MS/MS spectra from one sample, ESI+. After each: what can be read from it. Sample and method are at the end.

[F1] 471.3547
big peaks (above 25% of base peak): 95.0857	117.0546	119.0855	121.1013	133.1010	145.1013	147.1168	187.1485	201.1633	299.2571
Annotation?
Tentative formulas, best first: C24H47N4O5+ (95% of fragment height). By mass alone: 147.1168 C11H15+, 145.1013 C11H13+, 133.1010 C10H13+, 119.0855 C9H11+, 117.0546 C5H9O3+, 95.0857 C7H11+. Eluted at 292 s.

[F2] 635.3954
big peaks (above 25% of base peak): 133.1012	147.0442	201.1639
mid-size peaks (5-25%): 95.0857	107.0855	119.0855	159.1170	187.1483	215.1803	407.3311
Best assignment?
Tentatively 3-O-Coumaroylarjunolic acid, CC1(C)CCC2(C(=O)O)CCC3(C)C(=CCC4C5(C)CC(O)C(OC(=O)C=Cc6ccc(O)cc6)C(C)(CO)C5CCC43C)C2C1 or a related isomer (C39H54O7, [M+H]+). Class: Prenol lipids. Confidence 0.51. Eluted at 297 s.
Annotated peaks: 407.3311 C29H43O+; 215.1803 C16H23+; 201.1639 C15H21+; 187.1483 C14H19+; 159.1170 C12H15+; 147.0442 C9H7O2+; 133.1012 C10H13+; 119.0855 C9H11+; 107.0855 C8H11+; 95.0857 C7H11+
Chance of each structure for C39H54O7 [M+H]+: 3-O-trans-p-coumaroyltormentic acid, CC1CCC2(C(=O)O)CCC3(C)C(=CCC4C5(C)CC(O)C(OC(=O)C=Cc6ccc(O)cc6)C(C)(C)C5CCC43C)C2C1(C)O, p=0.17; 3-O-Coumaroylarjunolic acid, CC1(C)CCC2(C(=O)O)CCC3(C)C(=CCC4C5(C)CC(O)C(OC(=O)C=Cc6ccc(O)cc6)C(C)(CO)C5CCC43C)C2C1, p=0.04; CC1(C)CCC2(C(=O)O)CCC3(C)C(=CCC4C5(C)CC(O)C(O)C(C)(COC(=O)C=Cc6ccc(O)cc6)C5CCC43C)C2C1, p=0.04; 3-O-Coumaroylasiatic acid, CC1CCC2(C(=O)O)CCC3(C)C(=CCC4C5(C)CC(O)C(OC(=O)C=Cc6ccc(O)cc6)C(C)(CO)C5CCC43C)C2C1C, p=0.03; not listed, p=0.72

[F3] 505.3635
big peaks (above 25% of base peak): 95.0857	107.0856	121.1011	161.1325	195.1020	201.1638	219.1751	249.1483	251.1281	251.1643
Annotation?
Tentative formulas, best first: C29H49N2O5+ (100% of fragment height). By mass alone: 161.1325 C12H17+, 107.0856 C8H11+, 95.0857 C7H11+. Eluted at 297 s.

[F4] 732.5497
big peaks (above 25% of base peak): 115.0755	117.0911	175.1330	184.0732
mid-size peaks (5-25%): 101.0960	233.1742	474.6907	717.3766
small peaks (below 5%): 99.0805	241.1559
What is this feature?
Tentative formulas, best first: C40H79NO8P+ (85% of fragment height). Eluted at 297 s.

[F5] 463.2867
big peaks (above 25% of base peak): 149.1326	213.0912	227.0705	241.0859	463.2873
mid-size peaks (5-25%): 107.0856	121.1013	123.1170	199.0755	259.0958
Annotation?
Tentative formulas, best first: C30H39O4+ (100% of fragment height). By mass alone: 149.1326 C11H17+, 123.1170 C9H15+, 107.0856 C8H11+. Eluted at 298 s.

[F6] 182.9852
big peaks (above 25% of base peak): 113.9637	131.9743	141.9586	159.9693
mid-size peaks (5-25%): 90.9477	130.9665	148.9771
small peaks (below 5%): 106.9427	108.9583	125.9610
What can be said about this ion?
Reads as iron adduct ion (FeC5H7N2O2+). Confidence 0.91. Eluted at 298 s.

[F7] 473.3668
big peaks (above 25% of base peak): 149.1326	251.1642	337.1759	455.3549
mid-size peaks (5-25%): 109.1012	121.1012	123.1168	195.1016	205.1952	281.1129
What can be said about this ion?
Likely formula C30H48O4 ([M+H]+, ion C30H49O4+). Confidence 0.83. Eluted at 300 s.
Annotated peaks: 455.3549 C30H47O3+ (H2O lost); 251.1642 C15H23O3+; 205.1952 C15H25+; 195.1016 C11H15O3+; 149.1326 C11H17+; 123.1168 C9H15+; 109.1012 C8H13+

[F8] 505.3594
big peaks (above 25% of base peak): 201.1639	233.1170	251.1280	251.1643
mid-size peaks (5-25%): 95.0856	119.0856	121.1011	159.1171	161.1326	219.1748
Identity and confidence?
By mass alone: 161.1326 C12H17+, 159.1171 C12H15+, 119.0856 C9H11+, 95.0856 C7H11+. Eluted at 305 s.

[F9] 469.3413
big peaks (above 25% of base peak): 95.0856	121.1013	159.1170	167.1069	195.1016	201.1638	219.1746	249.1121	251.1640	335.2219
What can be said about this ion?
By mass alone: 159.1170 C12H15+, 95.0856 C7H11+. Eluted at 308 s.

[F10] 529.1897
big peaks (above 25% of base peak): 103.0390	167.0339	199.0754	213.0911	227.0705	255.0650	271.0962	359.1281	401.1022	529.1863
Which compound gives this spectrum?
Ion formula probably C31H29O8+. This scan alone may not settle the call. Confidence 0.58. Eluted at 308 s.
Annotated peaks: 529.1863 precursor; 401.1022 C24H17O6+; 359.1281 C23H19O4+; 271.0962 C16H15O4+; 255.0650 C15H11O4+; 227.0705 C14H11O3+; 213.0911 C14H13O2+; 199.0754 C13H11O2+; 167.0339 C8H7O4+; 103.0390 C4H7O3+

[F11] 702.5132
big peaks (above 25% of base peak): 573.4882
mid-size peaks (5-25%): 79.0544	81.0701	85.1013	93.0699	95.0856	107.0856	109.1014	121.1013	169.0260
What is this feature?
Tentatively CCC=CCC=CCC=CCCCCCCCC(=O)OC(COC(=O)CCCCCCCCCCCCCCC)COP(=O)(O)OC or a related isomer (C38H69O8P, [M+NH4]+). Class: Glycerophospholipids. Confidence 0.62. Eluted at 309 s.
Annotated peaks: 573.4882 C37H65O4+; 169.0260 C4H10O5P+; 109.1014 C8H13+; 107.0856 C8H11+; 95.0856 C7H11+; 93.0699 C7H9+; 85.1013 C6H13+; 81.0701 C6H9+; 79.0544 C6H7+
Chance of each structure for C38H69O8P [M+NH4]+: CCC=CCC=CCC=CCCCCCCCC(=O)OC(COC(=O)CCCCCCCCCCCCCCC)COP(=O)(O)OC, p=0.62; CCC=CCC=CCC=CCCCCCCCC(=O)OCC(COP(=O)(O)OC)OC(=O)CCCCCCCCCCCCCCC (in silico), p=0.04; not listed, p=0.34

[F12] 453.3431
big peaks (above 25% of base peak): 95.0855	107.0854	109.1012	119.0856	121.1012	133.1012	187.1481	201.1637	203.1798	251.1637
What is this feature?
Ion formula probably C24H45N4O4+. This spectrum alone may not be enough to confirm it. Confidence 0.59. Eluted at 312 s.
Annotated peaks: 251.1637 C15H23O3+; 203.1798 C15H23+; 201.1637 C15H21+; 187.1481 C14H19+; 133.1012 C10H13+; 119.0856 C9H11+; 109.1012 C8H13+; 107.0854 C8H11+; 95.0855 C7H11+
Chance of each structure for C24H44N4O4 [M+H]+: O=C1CCCCCNC(=O)CCCCCNC(=O)CCCCCNC(=O)CCCCCN1, p=0.24; not listed, p=0.76

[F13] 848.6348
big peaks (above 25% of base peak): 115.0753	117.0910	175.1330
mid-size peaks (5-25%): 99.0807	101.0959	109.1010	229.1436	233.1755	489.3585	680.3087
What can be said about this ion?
[M+NH4]+ of C42H86O15, probably CC(O)COC(C)COC(C)COC(C)COC(C)COC(C)COC(C)COC(C)COC(C)COC(C)COC(C)COC(C)COC(C)COC(C)CO. Class: Organooxygen compounds. Confidence 0.77. Eluted at 312 s.
Annotated peaks: 233.1755 C12H25O4+; 229.1436 C12H21O4+; 175.1330 C9H19O3+; 117.0910 C6H13O2+; 115.0753 C6H11O2+; 109.1010 C8H13+; 101.0959 C6H13O+; 99.0807 C6H11O+
Chance of each structure for C42H86O15 [M+NH4]+: CC(O)COC(C)COC(C)COC(C)COC(C)COC(C)COC(C)COC(C)COC(C)COC(C)COC(C)COC(C)COC(C)COC(C)CO, p=0.77; not listed, p=0.23

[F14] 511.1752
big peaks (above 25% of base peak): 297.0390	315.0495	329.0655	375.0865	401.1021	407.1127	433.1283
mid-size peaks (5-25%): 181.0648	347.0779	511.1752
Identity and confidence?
Likely formula C31H26O7 ([M+H]+, ion C31H27O7+). Confidence 0.80. Eluted at 313 s.
Annotated peaks: 511.1752 precursor; 433.1283 C25H21O7+ (C6H6 lost); 407.1127 C23H19O7+; 401.1021 C24H17O6+; 375.0865 C22H15O6+; 329.0655 C17H13O7+; 315.0495 C16H11O7+; 297.0390 C16H9O6+; 181.0648 C13H9O+

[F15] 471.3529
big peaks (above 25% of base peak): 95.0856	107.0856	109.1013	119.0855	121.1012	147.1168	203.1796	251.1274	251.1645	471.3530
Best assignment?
By mass alone: 147.1168 C11H15+, 119.0855 C9H11+, 109.1013 C8H13+, 107.0856 C8H11+, 95.0856 C7H11+. Eluted at 315 s.

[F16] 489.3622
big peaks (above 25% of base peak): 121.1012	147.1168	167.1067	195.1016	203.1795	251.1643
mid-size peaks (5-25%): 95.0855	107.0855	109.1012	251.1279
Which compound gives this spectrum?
Tentative formulas, best first: C27H53O5S+ (100% of fragment height); C24H49N4O6+ (100% of fragment height). By mass alone: 147.1168 C11H15+, 109.1012 C8H13+, 107.0855 C8H11+, 95.0855 C7H11+. Eluted at 317 s.

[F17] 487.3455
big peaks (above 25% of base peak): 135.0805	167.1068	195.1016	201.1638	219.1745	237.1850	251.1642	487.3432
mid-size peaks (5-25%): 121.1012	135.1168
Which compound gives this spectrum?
Likely formula C30H46O5 ([M+H]+, ion C30H47O5+). Confidence 0.78. Eluted at 323 s.
Annotated peaks: 487.3432 precursor; 251.1642 C15H23O3+; 237.1850 C15H25O2+; 219.1745 C15H23O+; 201.1638 C15H21+; 195.1016 C11H15O3+; 167.1068 C10H15O2+; 135.1168 C10H15+; 135.0805 C9H11O+

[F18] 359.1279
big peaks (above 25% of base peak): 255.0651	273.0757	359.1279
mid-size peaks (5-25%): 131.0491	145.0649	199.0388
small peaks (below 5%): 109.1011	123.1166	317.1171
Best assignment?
Likely formula C23H18O4 ([M+H]+, ion C23H19O4+). Confidence 0.76. Eluted at 324 s.
Annotated peaks: 359.1279 precursor; 255.0651 C15H11O4+; 199.0388 C12H7O3+; 145.0649 C10H9O+; 131.0491 C9H7O+
Chance of each structure for C23H18O4 [M+H]+: Cc1c(O)c(C(=O)C=Cc2ccccc2)c(C=Cc2ccccc2)oc1=O (in silico), p=0.17; not listed, p=0.83

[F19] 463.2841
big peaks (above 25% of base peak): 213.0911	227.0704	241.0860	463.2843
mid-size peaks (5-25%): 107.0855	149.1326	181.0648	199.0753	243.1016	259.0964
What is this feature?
Tentative formulas, best first: C30H39O4+ (100% of fragment height). The first would be C30H38O4 as [M+H]+. Under C30H39O4+: assigned ions: 259.0964 C15H15O4+, 243.1016 C15H15O3+, 241.0860 C15H13O3+, 227.0704 C14H11O3+, 213.0911 C14H13O2+, 199.0753 C13H11O2+, 181.0648 C13H9O+, 149.1326 C11H17+, 107.0855 C8H11+. Eluted at 326 s.

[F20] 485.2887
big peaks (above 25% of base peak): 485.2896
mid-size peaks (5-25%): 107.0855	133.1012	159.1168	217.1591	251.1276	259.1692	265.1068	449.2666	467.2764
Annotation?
Ion formula probably C27H42NaO6+. Confidence 0.63. Eluted at 328 s.
Annotated peaks: 485.2896 precursor; 467.2764 C27H40NaO5+ (H2O lost); 265.1068 C14H17O5+; 259.1692 C17H23O2+; 251.1276 C14H19O4+; 217.1591 C15H21O+; 159.1168 C12H15+; 133.1012 C10H13+; 107.0855 C8H11+

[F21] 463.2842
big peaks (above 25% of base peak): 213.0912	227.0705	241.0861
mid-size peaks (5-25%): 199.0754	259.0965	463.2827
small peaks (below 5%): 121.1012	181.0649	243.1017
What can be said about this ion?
Tentative formulas, best first: C30H39O4+ (100% of fragment height). The first would be C30H38O4 as [M+H]+. Under C30H39O4+: fragment formulas: 259.0965 C15H15O4+, 241.0861 C15H13O3+, 227.0705 C14H11O3+, 213.0912 C14H13O2+, 199.0754 C13H11O2+, 181.0649 C13H9O+. Eluted at 332 s.

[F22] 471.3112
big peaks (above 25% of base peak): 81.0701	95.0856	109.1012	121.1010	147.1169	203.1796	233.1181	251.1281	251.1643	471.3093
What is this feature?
Ion formula probably C29H43O5+. Confidence 0.56. Eluted at 333 s.
Annotated peaks: 471.3093 precursor; 251.1643 C15H23O3+; 251.1281 C14H19O4+; 233.1181 C14H17O3+; 203.1796 C15H23+; 147.1169 C11H15+; 109.1012 C8H13+; 95.0856 C7H11+; 81.0701 C6H9+

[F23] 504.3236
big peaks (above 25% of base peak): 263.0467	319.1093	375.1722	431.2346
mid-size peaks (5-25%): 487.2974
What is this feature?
[M+NH4]+ of C29H43O4P; best candidate, uncertain: CC(C)(C)c1cc2c(c(C(C)(C)C)c1)OP(=O)(O)Oc1c(cc(C(C)(C)C)cc1C(C)(C)C)C2. Confidence 0.63. Eluted at 333 s.
Annotated peaks: 487.2974 C29H44O4P+ (NH3 lost); 431.2346 C25H36O4P+ (C4H11N lost); 375.1722 C21H28O4P+; 319.1093 C17H20O4P+; 263.0467 C13H12O4P+
Chance of each structure for C29H43O4P [M+NH4]+: CC(C)(C)c1cc2c(c(C(C)(C)C)c1)OP(=O)(O)Oc1c(cc(C(C)(C)C)cc1C(C)(C)C)C2, p=0.63; not listed, p=0.37

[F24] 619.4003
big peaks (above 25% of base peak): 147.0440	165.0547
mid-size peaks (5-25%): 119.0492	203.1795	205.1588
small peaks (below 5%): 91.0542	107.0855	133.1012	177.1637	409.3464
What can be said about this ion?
Tentatively 3-O-cis-Coumaroylmaslinic acid, CC1(C)CCC2(C(=O)O)CCC3(C)C(=CCC4C5(C)CC(O)C(OC(=O)C=Cc6ccc(O)cc6)C(C)(C)C5CCC43C)C2C1 or a related isomer (C39H54O6, [M+H]+). Class: Prenol lipids. Confidence 0.52. Eluted at 334 s.
Annotated peaks: 409.3464 C29H45O+; 205.1588 C14H21O+; 203.1795 C15H23+; 177.1637 C13H21+; 165.0547 C9H9O3+; 147.0440 C9H7O2+; 133.1012 C10H13+; 119.0492 C8H7O+; 91.0542 C7H7+
Chance of each structure for C39H54O6 [M+H]+: 3-O-cis-Coumaroylmaslinic acid, CC1(C)CCC2(C(=O)O)CCC3(C)C(=CCC4C5(C)CC(O)C(OC(=O)C=Cc6ccc(O)cc6)C(C)(C)C5CCC43C)C2C1, p=0.19; CC1CCC2(C(=O)O)CCC3(C)C(=CCC4C5(C)CC(O)C(OC(=O)C=Cc6ccc(O)cc6)C(C)(C)C5CCC43C)C2C1C, p=0.08; not listed, p=0.73

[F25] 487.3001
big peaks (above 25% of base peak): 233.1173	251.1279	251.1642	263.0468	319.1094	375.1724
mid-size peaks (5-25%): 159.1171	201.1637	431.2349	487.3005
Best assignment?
Likely formula C29H43O4P ([M+H]+, ion C29H44O4P+). Confidence 0.72. Eluted at 336 s.
Annotated peaks: 487.3005 precursor; 431.2349 C25H36O4P+ (C4H8 lost); 375.1724 C21H28O4P+; 319.1094 C17H20O4P+; 263.0468 C13H12O4P+; 201.1637 C15H21+; 159.1171 C12H15+
Chance of each structure for C29H43O4P [M+H]+: CC(C)(C)c1cc2c(c(C(C)(C)C)c1)OP(=O)(O)Oc1c(cc(C(C)(C)C)cc1C(C)(C)C)C2, p=0.40; not listed, p=0.60

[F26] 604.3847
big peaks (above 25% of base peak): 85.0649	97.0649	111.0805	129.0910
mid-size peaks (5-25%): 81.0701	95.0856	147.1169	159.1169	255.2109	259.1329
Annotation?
[M+NH4]+ of C34H50O8; best candidate, uncertain: Tetronomycin, C=C1OC(=O)C(C(=O)C(C)C2C(C)CCCC2C=C(CO)C2OC(C=CCC3CCC(C(C)OC)O3)CCC2C)=C1O. Confidence 0.65. Eluted at 337 s.
Annotated peaks: 259.1329 C16H19O3+; 255.2109 C19H27+; 159.1169 C12H15+; 147.1169 C11H15+; 129.0910 C7H13O2+; 111.0805 C7H11O+; 97.0649 C6H9O+; 95.0856 C7H11+; 85.0649 C5H9O+; 81.0701 C6H9+
Chance of each structure for C34H50O8 [M+NH4]+: Tetronomycin, C=C1OC(=O)C(C(=O)C(C)C2C(C)CCCC2C=C(CO)C2OC(C=CCC3CCC(C(C)OC)O3)CCC2C)=C1O, p=0.65; not listed, p=0.35

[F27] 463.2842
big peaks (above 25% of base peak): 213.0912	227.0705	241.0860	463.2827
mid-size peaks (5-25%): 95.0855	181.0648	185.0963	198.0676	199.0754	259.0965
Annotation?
Likely siloxane background ion. This scan alone may not settle the call. Confidence 0.64. Eluted at 338 s.

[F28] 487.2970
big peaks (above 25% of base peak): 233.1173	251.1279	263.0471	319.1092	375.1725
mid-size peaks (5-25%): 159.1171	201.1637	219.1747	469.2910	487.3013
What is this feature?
Likely formula C29H43O4P ([M+H]+, ion C29H44O4P+). Confidence 0.72. Eluted at 338 s.
Annotated peaks: 487.3013 precursor; 375.1725 C21H28O4P+; 319.1092 C17H20O4P+; 263.0471 C13H12O4P+; 219.1747 C15H23O+; 201.1637 C15H21+; 159.1171 C12H15+
Chance of each structure for C29H43O4P [M+H]+: CC(C)(C)c1cc2c(c(C(C)(C)C)c1)OP(=O)(O)Oc1c(cc(C(C)(C)C)cc1C(C)(C)C)C2, p=0.40; not listed, p=0.60

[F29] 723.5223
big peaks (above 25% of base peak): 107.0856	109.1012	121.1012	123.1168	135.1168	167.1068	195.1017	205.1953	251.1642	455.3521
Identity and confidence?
Tentative formulas, best first: C45H71O7+ (100% of fragment height). By mass alone: 135.1168 C10H15+, 123.1168 C9H15+, 109.1012 C8H13+, 107.0856 C8H11+. Eluted at 341 s.

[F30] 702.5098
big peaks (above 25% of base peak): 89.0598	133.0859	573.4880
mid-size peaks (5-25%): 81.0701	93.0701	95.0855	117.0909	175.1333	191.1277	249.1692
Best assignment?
Tentatively CCC=CCC=CCC=CCCCCCCCC(=O)OC(COC(=O)CCCCCCCCCCCCCCC)COP(=O)(O)OC or a related isomer (C38H69O8P, [M+NH4]+). Class: Glycerophospholipids. This scan alone may not settle the call. Confidence 0.56. Eluted at 341 s.
Annotated peaks: 573.4880 C37H65O4+; 249.1692 C12H25O5+; 191.1277 C9H19O4+; 175.1333 C9H19O3+; 117.0909 C6H13O2+; 95.0855 C7H11+; 93.0701 C7H9+; 81.0701 C6H9+
Chance of each structure for C38H69O8P [M+NH4]+: CCC=CCC=CCC=CCCCCCCCC(=O)OC(COC(=O)CCCCCCCCCCCCCCC)COP(=O)(O)OC, p=0.56; CCC=CCC=CCC=CCCCCCCCC(=O)OCC(COP(=O)(O)OC)OC(=O)CCCCCCCCCCCCCCC (in silico), p=0.04; not listed, p=0.40

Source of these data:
The study covers: Pseudomonas, Bacillus, Melon
Acquired on: Q Exactive
Sample: treatment: Pseudomonas 1606 and 3610 together; material: soil
Dataset: bacterized plants
Keywords: Bacterized plants
